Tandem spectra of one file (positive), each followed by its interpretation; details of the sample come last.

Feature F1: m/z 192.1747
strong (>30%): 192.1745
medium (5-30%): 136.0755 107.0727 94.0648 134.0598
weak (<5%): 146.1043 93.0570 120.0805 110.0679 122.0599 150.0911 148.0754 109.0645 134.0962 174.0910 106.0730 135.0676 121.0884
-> Composition C13H22N+; not identified further. Observed at 358 s.

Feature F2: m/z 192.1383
strong (>30%): 192.1381 [precursor]
medium (5-30%): 136.0755 [C8H10NO+ loss of C4H8] 94.0648 [C6H8N+ loss of C6H10O] 134.0599 [C8H8NO+ loss of C4H10]
weak (<5%): 122.0598 [C7H8NO+ loss of C5H10] 93.0571 [C6H7N+•] 107.0727 [C7H9N+•] 148.0755 [C9H10NO+ loss of C3H8] 174.0910 149.0833 [C9H11NO+•] 150.0912 [C9H12NO+ loss of C3H6] 135.0677 [C8H9NO+•] 164.1067 [C10H14NO+ loss of C2H4] 120.0806 [C8H10N+ loss of C4H8O] 121.0884 108.0805 [C7H10N+ loss of C5H8O] 106.0650 [C7H8N+ loss of C5H10O] 122.0961 [C8H12N+ loss of C4H6O]
-> C12H18NO+; most likely C12H17NO as [M+H]+. No structure assigned. Observed at 360 s.

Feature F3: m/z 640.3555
strong (>30%): 478.3019 [C24H40N5O5+] 136.0613 [C5H6N5+] 640.3548 [precursor]
medium (5-30%): 386.2545 [C21H32N5O2+]
weak (<5%): 325.2367 548.3073
-> Tentative composition C30H50N5O10+. Observed at 361 s.

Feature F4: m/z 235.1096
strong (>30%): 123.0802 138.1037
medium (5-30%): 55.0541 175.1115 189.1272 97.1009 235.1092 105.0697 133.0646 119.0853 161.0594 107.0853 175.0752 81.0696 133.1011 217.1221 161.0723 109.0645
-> By mass alone: 133.1011 C10H13+, 119.0853 C9H11+, 109.0645 C7H9O+, 107.0853 C8H11+, 105.0697 C8H9+, 97.1009 C7H13+, 81.0696 C6H9+, 55.0541 C4H7+. Formula candidates: C10H20O4P+ (score 0.21, explains 73%); C12H20KO2+ (score 0.09, explains 83%). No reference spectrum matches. Observed at 361 s.

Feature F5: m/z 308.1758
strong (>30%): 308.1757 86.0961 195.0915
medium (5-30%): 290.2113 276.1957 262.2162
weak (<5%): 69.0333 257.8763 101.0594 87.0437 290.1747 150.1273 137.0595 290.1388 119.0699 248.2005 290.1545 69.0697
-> By mass alone: 86.0961 C5H12N+, 69.0333 C4H5O+. Formula: undetermined. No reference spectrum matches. Observed at 361 s.

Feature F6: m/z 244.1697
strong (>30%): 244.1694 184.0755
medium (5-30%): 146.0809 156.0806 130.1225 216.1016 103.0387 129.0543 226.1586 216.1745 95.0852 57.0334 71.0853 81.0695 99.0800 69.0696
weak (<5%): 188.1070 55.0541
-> By mass alone: 156.0806 C11H10N+, 99.0800 C6H11O+, 95.0852 C7H11+, 81.0695 C6H9+, 71.0853 C5H11+, 69.0696 C5H9+, 57.0334 C3H5O+. Formula: undetermined. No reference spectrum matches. Observed at 362 s.

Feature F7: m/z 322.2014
strong (>30%): 322.2015 [precursor] 304.1911 [C18H26NO3+ loss of H2O] 304.2276 286.1805 [C18H24NO2+ loss of 2 H2O] 120.0806 [C8H10N+]
medium (5-30%): 272.2016 299.0621 304.1555 184.0755 174.0912 [C11H12NO+] 166.0864 [C9H12NO2+] 133.1011 [C10H13+] 81.0697 [C6H9+] 95.0853 [C7H11+] 244.0967 109.1010 [C8H13+] 95.0490 [C6H7O+] 164.1429 [C11H18N+]
-> C18H28NO4+; most likely C18H27NO4 as [M+H]+. No structure assigned. Observed at 363 s.

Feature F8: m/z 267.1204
strong (>30%): 267.1203 [precursor] 249.2325
medium (5-30%): 165.1385 249.1481 107.0853 [C8H11+] 95.0852 [C7H11+] 119.0852 [C9H11+] 81.0695 [C6H9+] 231.1376 123.0802 [C8H11O+] 121.1010 [C9H13+] 165.0910 [C10H13O2+] 99.0438 [C5H7O2+] 137.0960 [C9H13O+] 151.0750 [C9H11O2+] 121.0645 [C8H9O+] 109.1009 [C8H13+] 193.0855 [C11H13O3+ loss of CH7NaO2]
-> Composition C12H20NaO5+; not identified further. This ion alone may not settle the call. Observed at 364 s.

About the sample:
Mass spectrometer: Orbitrap Fusion Lumos
Study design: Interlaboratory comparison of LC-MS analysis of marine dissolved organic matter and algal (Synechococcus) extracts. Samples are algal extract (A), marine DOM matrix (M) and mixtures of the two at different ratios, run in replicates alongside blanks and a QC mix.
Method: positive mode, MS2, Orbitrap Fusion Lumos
Material: algal extract
Study: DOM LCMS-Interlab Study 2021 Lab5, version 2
